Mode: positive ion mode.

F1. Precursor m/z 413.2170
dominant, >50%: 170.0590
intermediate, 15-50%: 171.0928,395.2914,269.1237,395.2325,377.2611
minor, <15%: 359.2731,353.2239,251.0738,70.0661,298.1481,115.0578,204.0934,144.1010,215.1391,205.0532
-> Small ions: 70.0661 C4H8N+. Ranked ion formulas (unconfirmed): C22H29N4O4+, score 0.09. Retention time: 961 s.

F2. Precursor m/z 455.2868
dominant, >50%: 72.0810 [C4H10N+],324.1894 [C16H26N3O4+],296.1812 [C11H26N3O6+]
intermediate, 15-50%: 197.1252 [C5H17N4O4+],231.1652,225.1211,296.2000 [C20H26NO+],319.0895,437.3268,132.1029 [C6H14NO2+]
minor, <15%: 86.0974 [C5H12N+],231.1753 [C16H23O+],369.1491,206.1621,84.0811 [C5H10N+],307.1062,84.0416,368.0274,84.0539
-> C22H39N4O6+; most likely C22H38N4O6 as [M+H]+. No structure assigned. Estimated probability 0.83. Retention time: 961 s.

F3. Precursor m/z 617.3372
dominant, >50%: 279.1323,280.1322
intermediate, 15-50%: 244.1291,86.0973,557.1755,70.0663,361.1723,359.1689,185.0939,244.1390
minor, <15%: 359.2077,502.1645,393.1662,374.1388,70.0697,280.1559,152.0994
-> Small ions: 86.0973 C5H12N+, 70.0663 C4H8N+. Retention time: 962 s.

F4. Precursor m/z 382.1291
dominant, >50%: 244.0970 [C14H14NO3+]
intermediate, 15-50%: 382.1286 [C21H20NO6+ (precursor)],216.1014 [C13H14NO2+]
minor, <15%: 268.0955 [C16H14NO3+],188.1053,215.0910,214.0851 [C13H12NO2+],354.1411,121.0287
-> Ion formula probably C21H20NO6+. Estimated probability 0.66. Retention time: 963 s.

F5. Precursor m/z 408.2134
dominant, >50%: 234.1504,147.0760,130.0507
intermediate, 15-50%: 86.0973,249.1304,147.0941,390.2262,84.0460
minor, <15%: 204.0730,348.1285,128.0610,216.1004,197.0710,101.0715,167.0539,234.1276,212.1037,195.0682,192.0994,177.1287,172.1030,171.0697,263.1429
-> Small ions: 147.0760 C5H11N2O3+, 130.0507 C5H8NO3+, 101.0715 C4H9N2O+, 86.0973 C5H12N+. Retention time: 963 s.

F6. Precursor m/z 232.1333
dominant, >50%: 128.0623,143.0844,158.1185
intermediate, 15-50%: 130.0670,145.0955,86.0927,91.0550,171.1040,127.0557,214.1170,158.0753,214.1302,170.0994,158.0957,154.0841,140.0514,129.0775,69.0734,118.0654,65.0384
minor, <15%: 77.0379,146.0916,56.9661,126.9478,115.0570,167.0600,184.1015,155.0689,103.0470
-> C14H18NO2+; most likely C14H17NO2 as [M+H]+. No structure assigned. Retention time: 964 s.

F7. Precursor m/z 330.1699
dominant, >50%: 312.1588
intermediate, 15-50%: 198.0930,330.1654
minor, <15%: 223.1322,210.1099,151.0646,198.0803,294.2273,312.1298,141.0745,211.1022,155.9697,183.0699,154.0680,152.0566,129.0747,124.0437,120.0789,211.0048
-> Losses from the precursor: H2O to 312.1588. Ranked ion formulas (unconfirmed): C14H29NNaO4S+, score 0.09. Retention time: 964 s.

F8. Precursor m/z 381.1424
dominant, >50%: 165.1007 [C7H14N2NaO+]
intermediate, 15-50%: 337.1976,319.1727,283.0663,207.1136,191.1414,363.1797,268.1055,267.0090,259.0647 [C17H9NO2+•],193.0730 [C11H10N2Na+]
minor, <15%: 137.0448 [C4H9O5+],70.0628
-> C19H22N2NaO5+; most likely C19H22N2O5 as [M+Na]+. No structure assigned. Likely class: Cinnamic acids and derivatives. This ion alone may not settle the call. Estimated probability 0.77. Retention time: 964 s.

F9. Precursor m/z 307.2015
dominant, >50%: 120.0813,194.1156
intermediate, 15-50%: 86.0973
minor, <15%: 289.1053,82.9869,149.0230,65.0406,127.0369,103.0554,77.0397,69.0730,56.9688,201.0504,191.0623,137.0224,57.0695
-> Small ions: 120.0813 C8H10N+, 103.0554 C8H7+, 86.0973 C5H12N+, 77.0397 C6H5+. Retention time: 965 s.

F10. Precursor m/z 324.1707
dominant, >50%: 324.1707 [C19H22N3O2+ (precursor)],222.1016 [C14H12N3+],223.1106
intermediate, 15-50%: 195.0893,208.0880 [C13H10N3+]
minor, <15%: 224.1202 [C16H16O+•],181.0776,207.0884,137.0703 [C7H9N2O+],306.2709,234.1009 [C15H12N3+],221.0968 [C16H13O+],182.0935 [C8H12N3O2+],278.1631,190.1213 [C12H16NO+],306.2005,306.2202,146.0967 [C10H12N+],236.0872,209.9299,207.1171 [C16H15+],193.0817,180.0852,130.0654,288.1906
-> C19H22N3O2+; most likely C19H21N3O2 as [M+H]+. No structure assigned. Estimated probability 0.75. Retention time: 965 s.

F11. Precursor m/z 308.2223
dominant, >50%: 290.2093 [C18H28NO2+],308.2202 [C18H30NO3+ (precursor)]
intermediate, 15-50%: 272.1943,162.1246,132.0787,149.1191 [C10H15N+•]
minor, <15%: 131.0741 [C9H9N+•],188.1436 [C13H18N+],194.1195,176.1456,82.9899,145.0877 [C10H11N+•],267.0389,106.0646 [C7H8N+],146.0984,120.0853,107.0731,254.1917 [C18H24N+],121.0910,174.1281 [C12H16N+],133.0856,130.0682,120.0777,93.0721,77.0404,121.0830
-> C18H30NO3+; most likely C18H29NO3 as [M+H]+. No structure assigned. Estimated probability 0.79. Retention time: 966 s.

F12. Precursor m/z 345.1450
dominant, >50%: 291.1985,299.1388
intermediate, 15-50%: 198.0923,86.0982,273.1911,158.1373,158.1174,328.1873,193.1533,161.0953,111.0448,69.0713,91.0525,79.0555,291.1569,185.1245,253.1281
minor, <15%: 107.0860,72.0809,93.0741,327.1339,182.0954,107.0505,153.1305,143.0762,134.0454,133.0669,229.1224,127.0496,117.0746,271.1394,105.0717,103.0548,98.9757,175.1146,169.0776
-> Losses from the precursor: H2O to 327.1339, CH2O2 to 299.1388. Small ions: 111.0448 C6H7O2+, 107.0860 C8H11+, 103.0548 C8H7+, 72.0809 C4H10N+. Retention time: 966 s.

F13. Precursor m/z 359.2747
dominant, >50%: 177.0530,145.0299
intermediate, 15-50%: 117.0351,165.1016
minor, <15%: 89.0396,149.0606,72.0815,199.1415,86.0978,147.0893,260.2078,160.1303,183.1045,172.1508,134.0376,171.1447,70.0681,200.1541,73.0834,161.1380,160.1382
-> Ion formula probably C18H36N3O4+. The selected precursor is its M+1 isotope peak. Retention time: 966 s.

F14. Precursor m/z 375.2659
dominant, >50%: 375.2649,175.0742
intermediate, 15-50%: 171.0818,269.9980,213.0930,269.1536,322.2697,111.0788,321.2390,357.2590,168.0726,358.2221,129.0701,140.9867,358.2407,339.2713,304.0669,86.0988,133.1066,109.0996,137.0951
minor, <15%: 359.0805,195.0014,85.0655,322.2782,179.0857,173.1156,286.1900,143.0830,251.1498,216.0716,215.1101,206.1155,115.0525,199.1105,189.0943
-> Losses from the precursor: NH3 to 358.2407. Small ions: 129.0701 C10H9+, 85.0655 C5H9O+. Retention time: 966 s.

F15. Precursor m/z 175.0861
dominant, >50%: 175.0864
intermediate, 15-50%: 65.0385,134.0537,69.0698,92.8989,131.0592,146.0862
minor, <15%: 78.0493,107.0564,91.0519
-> Ion formula probably C10H11N2O+. The call may need more than this one scan. Retention time: 968 s.

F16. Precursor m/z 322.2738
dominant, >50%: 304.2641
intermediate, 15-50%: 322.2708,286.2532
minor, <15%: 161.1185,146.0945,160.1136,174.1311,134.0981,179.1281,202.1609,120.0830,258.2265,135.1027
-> Losses from the precursor: H2O to 304.2641, 2 H2O to 286.2532. Ranked ion formulas (unconfirmed): C20H36NO2+, score 0.84. If right, neutral C20H35NO2, [M+H]+. Under C20H36NO2+: fragment formulas: 304.2641 C20H34NO+, 286.2532 C20H32N+. Retention time: 969 s.

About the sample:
Source given for the study: vinegar
Instrument: Agilent 5977B,  TripleTOF5600
Material: commercial vinegar
Dataset: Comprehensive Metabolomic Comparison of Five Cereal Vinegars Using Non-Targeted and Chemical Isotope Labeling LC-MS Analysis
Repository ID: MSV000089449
